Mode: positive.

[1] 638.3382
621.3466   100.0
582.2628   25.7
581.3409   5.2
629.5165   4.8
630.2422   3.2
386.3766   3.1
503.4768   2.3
Ion formula probably C33H54NO7P2+. This ion alone may not settle the call. Much of the strong signal is not assigned to this ion. Observed at 12.0 min.

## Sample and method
Acquired on: LTQ Velos ETD
Method: lipidomics LC-MS/MS positive mode
Run type: pooled QC
Data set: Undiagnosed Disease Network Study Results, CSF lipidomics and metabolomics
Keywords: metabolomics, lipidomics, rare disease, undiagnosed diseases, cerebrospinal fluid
